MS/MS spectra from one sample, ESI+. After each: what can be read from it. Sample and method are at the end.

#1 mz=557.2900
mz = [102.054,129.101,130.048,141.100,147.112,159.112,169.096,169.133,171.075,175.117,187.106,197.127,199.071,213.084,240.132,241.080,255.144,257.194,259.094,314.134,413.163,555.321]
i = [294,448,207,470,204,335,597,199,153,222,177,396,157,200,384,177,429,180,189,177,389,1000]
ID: By mass alone: 102.054 C4H8NO2+. Formula: undetermined. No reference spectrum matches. Retention 177 s.

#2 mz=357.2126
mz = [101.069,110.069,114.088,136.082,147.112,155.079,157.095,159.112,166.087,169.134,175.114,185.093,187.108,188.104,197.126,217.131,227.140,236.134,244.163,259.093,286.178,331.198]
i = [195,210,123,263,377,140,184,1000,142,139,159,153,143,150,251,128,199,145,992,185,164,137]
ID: By mass alone: 169.134 C9H17N2O+. Formula: undetermined. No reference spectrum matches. Retention 128 s.

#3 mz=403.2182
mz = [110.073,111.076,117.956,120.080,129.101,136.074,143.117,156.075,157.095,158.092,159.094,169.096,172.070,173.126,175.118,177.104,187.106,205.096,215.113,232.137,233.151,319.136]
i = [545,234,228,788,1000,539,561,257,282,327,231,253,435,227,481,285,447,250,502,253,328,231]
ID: Formula: undetermined. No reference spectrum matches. Retention 187 s.

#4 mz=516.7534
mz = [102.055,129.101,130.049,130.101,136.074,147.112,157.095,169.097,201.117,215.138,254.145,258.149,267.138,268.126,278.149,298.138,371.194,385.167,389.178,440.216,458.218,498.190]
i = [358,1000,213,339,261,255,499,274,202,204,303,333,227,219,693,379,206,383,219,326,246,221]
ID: By mass alone: 102.055 C4H8NO2+. Formula: undetermined. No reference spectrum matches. Retention 105 s.

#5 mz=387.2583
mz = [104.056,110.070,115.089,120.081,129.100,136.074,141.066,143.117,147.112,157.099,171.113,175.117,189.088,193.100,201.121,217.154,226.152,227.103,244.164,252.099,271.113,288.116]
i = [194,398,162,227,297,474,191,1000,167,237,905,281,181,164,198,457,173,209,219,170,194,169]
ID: Ion C18H35N4O5+, likely [M+H]+ of C18H34N4O5; structure open. This scan alone may not settle the call. Confidence 0.92. Retention 170 s.
Assigned peaks: 244.164: C11H22N3O3+; 227.103: C10H15N2O4+; 217.154: C10H21N2O3+; 201.121: C9H17N2O3+; 193.100: C15H13+; 189.088: C7H13N2O4+; 175.117: C6H15N4O2+; 171.113: C8H15N2O2+; 147.112: C6H15N2O2+; 143.117: C7H15N2O+; 141.066: C6H9N2O2+; 110.070: C5H8N3+
Chance of each structure for C18H34N4O5 [M+H]+: CC(N)C(=O)NC(C(=O)NC(C(=O)NC(C(=O)O)C(C)C)C(C)C)C(C)C (in silico) 0.15; not listed 0.85

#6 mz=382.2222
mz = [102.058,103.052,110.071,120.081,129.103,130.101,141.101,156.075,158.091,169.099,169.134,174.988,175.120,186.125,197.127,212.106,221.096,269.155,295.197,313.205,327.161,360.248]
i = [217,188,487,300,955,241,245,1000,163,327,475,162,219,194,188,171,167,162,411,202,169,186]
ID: By mass alone: 169.134 C9H17N2O+. Formula: undetermined. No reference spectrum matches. Retention 136 s.

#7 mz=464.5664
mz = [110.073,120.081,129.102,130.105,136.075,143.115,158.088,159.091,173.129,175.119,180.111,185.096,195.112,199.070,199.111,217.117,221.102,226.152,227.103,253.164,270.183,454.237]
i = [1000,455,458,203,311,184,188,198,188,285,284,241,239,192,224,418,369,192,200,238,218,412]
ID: Formula: undetermined. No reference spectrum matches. Retention 176 s.

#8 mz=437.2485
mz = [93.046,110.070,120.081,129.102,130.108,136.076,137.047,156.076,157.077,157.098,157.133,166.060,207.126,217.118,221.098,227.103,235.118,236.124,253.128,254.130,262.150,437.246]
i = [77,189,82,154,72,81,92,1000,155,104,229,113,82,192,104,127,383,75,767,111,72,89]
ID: Ion C20H33N6O5+, likely [M+H]+ of C20H32N6O5; structure open. This scan alone may not settle the call. Confidence 0.82. Retention 35 s.
Assigned peaks: 437.246: C20H33N6O5+ precursor; 262.150: C9H20N5O4+; 253.128: C11H17N4O3+; 235.118: C11H15N4O2+; 166.060: C7H8N3O2+; 157.133: C8H17N2O+; 157.098: C7H13N2O2+; 156.076: C6H10N3O2+; 136.076: C8H10NO+; 110.070: C5H8N3+; 93.046: C5H5N2+
Chance of each structure for C20H32N6O5 [M+H]+: CCC(C)C(NC(=O)C(C)N)C(=O)N1CCCC1C(=O)NC(Cc1cnc[nH]1)C(=O)O (in silico) 0.09; CC(C)CC(NC(=O)C(C)N)C(=O)N1CCCC1C(=O)NC(Cc1cnc[nH]1)C(=O)O (in silico) 0.06; not listed 0.85

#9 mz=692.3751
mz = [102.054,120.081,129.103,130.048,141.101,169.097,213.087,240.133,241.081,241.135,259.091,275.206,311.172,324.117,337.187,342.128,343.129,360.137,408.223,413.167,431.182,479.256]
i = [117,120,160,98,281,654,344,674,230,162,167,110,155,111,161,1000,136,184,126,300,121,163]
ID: By mass alone: 102.054 C4H8NO2+. Formula: undetermined. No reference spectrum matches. Retention 180 s.

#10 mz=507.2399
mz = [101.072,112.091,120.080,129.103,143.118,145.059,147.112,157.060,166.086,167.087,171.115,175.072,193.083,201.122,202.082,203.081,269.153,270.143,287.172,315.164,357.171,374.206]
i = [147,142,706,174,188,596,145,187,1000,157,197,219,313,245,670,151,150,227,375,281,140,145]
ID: By mass alone: 145.059 C5H9N2O3+, 101.072 C4H9N2O+. Formula: undetermined. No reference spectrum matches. Retention 30 s.

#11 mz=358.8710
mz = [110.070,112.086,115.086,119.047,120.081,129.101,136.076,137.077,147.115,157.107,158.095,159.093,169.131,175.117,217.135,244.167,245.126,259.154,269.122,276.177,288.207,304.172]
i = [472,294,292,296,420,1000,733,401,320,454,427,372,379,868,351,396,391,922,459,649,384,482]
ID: By mass alone: 115.086 C5H11N2O+. Formula: undetermined. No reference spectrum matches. Retention 164 s.

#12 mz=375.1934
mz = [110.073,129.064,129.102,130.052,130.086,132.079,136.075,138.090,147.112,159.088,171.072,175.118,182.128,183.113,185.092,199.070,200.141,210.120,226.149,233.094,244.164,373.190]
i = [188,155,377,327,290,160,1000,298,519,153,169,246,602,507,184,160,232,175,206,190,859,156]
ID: Ranked ion formulas (unconfirmed): C17H31N2O5S+, score 0.14. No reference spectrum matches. Retention 46 s.

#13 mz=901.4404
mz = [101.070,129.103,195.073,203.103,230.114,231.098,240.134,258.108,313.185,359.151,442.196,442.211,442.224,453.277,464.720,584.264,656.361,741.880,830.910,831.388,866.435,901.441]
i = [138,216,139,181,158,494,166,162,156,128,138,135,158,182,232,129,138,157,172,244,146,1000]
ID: By mass alone: 101.070 C4H9N2O+. Formula: undetermined. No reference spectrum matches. Retention 184 s.

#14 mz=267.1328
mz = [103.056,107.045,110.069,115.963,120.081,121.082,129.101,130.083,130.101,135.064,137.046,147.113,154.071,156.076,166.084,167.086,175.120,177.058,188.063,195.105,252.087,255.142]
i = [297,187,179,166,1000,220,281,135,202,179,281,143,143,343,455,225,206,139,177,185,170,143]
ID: Tentative composition C13H19N2O4+. This scan alone may not settle the call. Some main peaks are unassigned, so the spectrum may be mixed. Retention 61 s.

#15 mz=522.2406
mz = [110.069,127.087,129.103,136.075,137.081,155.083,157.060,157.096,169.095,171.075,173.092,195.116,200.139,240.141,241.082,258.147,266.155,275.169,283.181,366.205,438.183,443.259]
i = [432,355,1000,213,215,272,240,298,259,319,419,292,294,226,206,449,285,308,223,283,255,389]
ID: Formula: undetermined. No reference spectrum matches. Retention 150 s.

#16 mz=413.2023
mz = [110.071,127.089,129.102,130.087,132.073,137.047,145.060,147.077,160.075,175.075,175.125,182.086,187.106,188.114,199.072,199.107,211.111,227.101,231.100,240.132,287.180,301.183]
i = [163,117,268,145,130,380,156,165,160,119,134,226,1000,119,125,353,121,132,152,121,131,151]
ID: By mass alone: 130.087 C6H12NO2+. Formula: undetermined. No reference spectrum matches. Retention 27 s.

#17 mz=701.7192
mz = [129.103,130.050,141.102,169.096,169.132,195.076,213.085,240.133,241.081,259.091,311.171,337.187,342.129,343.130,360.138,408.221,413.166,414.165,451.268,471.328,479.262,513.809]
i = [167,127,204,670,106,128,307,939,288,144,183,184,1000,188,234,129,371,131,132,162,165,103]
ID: By mass alone: 130.050 C5H8NO3+. Formula: undetermined. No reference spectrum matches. Retention 188 s.

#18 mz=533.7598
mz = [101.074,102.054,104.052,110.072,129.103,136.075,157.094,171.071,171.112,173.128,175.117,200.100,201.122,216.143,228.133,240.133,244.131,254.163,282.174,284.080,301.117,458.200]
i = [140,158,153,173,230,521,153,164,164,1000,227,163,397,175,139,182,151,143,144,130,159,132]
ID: By mass alone: 102.054 C4H8NO2+. Formula: undetermined. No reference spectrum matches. Retention 179 s.

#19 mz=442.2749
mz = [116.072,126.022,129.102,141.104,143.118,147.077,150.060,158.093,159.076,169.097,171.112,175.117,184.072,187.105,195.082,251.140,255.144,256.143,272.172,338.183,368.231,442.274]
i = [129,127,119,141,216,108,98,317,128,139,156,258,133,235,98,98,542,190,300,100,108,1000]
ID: By mass alone: 116.072 C5H10NO2+. Formula: undetermined. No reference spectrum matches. Retention 41 s.

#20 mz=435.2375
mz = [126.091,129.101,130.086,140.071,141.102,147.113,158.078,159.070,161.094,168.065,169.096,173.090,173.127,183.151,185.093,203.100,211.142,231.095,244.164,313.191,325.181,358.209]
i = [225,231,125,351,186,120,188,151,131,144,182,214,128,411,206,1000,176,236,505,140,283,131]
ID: Likely magnesium adduct ion: MgC15H38N3O8Na+. Confidence 0.59. Retention 98 s.

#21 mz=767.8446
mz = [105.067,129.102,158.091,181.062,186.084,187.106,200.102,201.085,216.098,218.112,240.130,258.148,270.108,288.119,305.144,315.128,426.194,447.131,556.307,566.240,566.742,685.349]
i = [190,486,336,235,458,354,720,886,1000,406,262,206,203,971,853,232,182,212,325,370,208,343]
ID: Formula: undetermined. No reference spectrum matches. Retention 172 s.

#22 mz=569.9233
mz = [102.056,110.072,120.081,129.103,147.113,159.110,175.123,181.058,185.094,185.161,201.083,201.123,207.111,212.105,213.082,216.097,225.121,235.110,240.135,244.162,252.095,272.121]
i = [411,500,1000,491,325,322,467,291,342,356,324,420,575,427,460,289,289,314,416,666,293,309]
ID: By mass alone: 102.056 C4H8NO2+. Formula: undetermined. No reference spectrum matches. Retention 185 s.

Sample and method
Organism or sample type: Mus musculus
MS platform: maXis
Preparation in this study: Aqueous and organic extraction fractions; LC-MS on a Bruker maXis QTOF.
Extract: aqueous
Title: Mouse dataset
MassIVE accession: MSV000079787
